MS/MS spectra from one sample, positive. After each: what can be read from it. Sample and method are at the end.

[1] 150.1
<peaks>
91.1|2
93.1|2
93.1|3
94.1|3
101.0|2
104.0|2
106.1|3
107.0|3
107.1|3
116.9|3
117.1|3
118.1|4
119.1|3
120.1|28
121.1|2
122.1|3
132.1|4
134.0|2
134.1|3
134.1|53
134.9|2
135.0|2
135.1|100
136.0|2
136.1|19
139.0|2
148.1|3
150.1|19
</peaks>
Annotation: Ion formula probably C10H16N+. A better scan would help confirm this. Estimated probability 0.78. RT 6.0 min.

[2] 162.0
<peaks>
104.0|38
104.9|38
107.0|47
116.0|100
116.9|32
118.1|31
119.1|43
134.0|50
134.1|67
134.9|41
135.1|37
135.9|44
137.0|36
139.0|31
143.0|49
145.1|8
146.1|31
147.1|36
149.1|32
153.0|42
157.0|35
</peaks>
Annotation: Reads as inorganic or metal-containing ion. Estimated probability 0.65. RT 6.2 min.

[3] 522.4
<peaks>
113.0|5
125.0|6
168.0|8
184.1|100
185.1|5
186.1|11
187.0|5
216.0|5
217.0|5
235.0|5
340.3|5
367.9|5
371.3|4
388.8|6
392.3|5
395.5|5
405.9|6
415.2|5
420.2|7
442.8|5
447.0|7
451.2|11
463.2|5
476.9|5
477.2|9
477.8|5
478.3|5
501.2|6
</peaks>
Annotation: Ion formula probably C26H53NO7P+. Class: Glycerophospholipids. Estimated probability 0.81. RT 6.3 min.

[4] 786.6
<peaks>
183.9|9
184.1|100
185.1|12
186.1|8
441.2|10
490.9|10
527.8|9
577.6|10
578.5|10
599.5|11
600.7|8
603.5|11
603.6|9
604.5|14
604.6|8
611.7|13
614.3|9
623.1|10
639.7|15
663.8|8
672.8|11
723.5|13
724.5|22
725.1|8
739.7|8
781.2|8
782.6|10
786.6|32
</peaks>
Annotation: Ion formula probably C44H85NO8P+. A better scan would help confirm this. RT 6.6 min.

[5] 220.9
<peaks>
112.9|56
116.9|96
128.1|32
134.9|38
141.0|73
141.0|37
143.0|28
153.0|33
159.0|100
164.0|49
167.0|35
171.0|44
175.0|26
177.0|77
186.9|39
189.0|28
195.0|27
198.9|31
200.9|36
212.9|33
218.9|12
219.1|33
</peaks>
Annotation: Reads as inorganic or metal-containing ion. Estimated probability 0.65. RT 6.7 min.

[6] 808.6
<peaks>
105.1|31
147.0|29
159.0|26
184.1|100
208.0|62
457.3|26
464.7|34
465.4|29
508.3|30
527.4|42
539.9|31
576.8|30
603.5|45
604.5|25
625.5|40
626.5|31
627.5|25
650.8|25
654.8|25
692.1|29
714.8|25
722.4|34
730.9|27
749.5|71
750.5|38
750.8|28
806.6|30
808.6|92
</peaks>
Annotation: Ion formula probably C44H84NNaO8P+. Another ion of the same compound would help confirm this. RT 6.9 min.

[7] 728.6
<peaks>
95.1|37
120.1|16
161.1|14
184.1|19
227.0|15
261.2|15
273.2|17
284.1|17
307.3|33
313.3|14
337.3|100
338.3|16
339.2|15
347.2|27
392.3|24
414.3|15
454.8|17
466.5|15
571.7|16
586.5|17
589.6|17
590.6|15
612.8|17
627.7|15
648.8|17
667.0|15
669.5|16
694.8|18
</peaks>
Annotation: Ion formula probably C41H79NO7P+. A better scan would help confirm this. RT 7.4 min.

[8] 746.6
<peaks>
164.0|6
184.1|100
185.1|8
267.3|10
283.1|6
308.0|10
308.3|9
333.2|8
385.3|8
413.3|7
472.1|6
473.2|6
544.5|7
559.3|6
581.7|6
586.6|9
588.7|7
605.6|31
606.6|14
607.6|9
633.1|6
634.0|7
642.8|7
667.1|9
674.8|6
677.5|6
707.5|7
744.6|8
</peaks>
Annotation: Ion formula probably C41H81NO8P+. Class: Glycerophospholipids. Estimated probability 0.74. RT 7.5 min.

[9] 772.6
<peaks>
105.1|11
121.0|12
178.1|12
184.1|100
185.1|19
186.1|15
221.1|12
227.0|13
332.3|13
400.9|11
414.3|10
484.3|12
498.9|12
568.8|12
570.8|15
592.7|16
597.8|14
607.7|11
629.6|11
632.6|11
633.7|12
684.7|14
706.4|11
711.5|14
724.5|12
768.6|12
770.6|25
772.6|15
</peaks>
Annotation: Tentatively the lipid PC O-36:2 (C44H86NO7P, [M+H]+). RT 7.5 min.

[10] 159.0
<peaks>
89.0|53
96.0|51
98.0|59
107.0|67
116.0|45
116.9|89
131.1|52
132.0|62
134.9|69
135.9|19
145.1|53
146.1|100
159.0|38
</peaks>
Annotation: Reads as inorganic or metal-containing ion. Estimated probability 0.65. RT 7.5 min.

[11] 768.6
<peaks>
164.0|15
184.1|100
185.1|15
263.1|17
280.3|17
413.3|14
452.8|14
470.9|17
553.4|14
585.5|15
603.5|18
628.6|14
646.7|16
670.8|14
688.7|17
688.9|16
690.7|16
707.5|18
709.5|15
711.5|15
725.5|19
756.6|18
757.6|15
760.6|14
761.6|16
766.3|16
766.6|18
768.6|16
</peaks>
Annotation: Ion formula probably C41H80NNaO8P+. Another ion of the same compound would help confirm this. RT 7.5 min.

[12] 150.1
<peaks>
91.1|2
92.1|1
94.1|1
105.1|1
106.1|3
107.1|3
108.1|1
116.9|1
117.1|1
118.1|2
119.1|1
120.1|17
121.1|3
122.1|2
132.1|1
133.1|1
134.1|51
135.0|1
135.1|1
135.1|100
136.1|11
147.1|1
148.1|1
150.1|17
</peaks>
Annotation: Ion formula probably C10H16N+. Estimated probability 0.90. RT 7.6 min.

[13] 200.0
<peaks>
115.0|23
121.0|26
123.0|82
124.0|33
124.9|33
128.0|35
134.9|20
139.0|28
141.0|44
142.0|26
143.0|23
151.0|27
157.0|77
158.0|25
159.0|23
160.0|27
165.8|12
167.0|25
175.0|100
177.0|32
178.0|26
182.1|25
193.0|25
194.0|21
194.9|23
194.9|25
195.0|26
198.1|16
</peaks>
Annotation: Reads as inorganic or metal-containing ion. Estimated probability 0.65. RT 7.6 min.

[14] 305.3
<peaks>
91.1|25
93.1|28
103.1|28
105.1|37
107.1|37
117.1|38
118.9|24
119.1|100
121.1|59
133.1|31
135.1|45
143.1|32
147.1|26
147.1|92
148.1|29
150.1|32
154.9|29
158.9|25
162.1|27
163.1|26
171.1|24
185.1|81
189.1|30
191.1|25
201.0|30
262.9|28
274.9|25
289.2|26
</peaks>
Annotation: Ion formula probably C20H33O2+. A better scan would help confirm this. RT 7.7 min.

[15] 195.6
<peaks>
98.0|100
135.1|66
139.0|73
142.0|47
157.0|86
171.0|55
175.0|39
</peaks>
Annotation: Reads as inorganic or metal-containing ion. Estimated probability 0.65. RT 8.2 min.

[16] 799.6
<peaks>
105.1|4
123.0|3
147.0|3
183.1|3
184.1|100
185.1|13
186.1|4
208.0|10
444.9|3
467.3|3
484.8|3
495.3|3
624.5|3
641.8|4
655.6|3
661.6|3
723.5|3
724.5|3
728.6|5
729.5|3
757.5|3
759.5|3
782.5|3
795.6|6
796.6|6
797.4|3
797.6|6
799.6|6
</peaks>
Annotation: Ion formula probably C46H89NO7P+. What was isolated is the M+1 isotope of that ion. Estimated probability 0.51. RT 8.6 min.

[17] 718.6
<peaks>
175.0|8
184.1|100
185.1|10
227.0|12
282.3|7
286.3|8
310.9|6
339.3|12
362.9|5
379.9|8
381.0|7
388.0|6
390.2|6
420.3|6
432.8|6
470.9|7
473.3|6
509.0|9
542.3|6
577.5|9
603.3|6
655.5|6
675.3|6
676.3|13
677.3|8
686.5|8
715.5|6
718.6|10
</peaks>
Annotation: Likely formula C40H80NO7P ([M+H]+, ion C40H81NO7P+). Class: Glycerophospholipids. Estimated probability 0.73. RT 8.6 min.

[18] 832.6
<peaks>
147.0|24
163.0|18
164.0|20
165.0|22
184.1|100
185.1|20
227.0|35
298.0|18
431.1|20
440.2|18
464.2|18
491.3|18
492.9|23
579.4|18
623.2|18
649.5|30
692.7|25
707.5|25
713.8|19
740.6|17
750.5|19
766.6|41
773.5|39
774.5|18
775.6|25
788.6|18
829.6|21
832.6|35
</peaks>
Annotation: Ion formula probably C48H83NO8P+. A better scan would help confirm this. RT 8.9 min.

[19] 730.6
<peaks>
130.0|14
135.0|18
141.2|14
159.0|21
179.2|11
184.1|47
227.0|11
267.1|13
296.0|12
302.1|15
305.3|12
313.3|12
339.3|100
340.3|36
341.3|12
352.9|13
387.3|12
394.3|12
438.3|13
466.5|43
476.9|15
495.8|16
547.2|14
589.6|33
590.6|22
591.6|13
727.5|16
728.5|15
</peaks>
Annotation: Ion formula probably C41H81NO7P+. RT 10.0 min.

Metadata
Source: Homo sapiens
Instrument: maXis
Material: sputum
Clinical group: cystic fibrosis
Extract: ethyl acetate then methanol
Method: Bruker maXis qTOF, positive mode, LC-MS/MS
Title: CF Sputum Samples Exacerbation Longitudinal
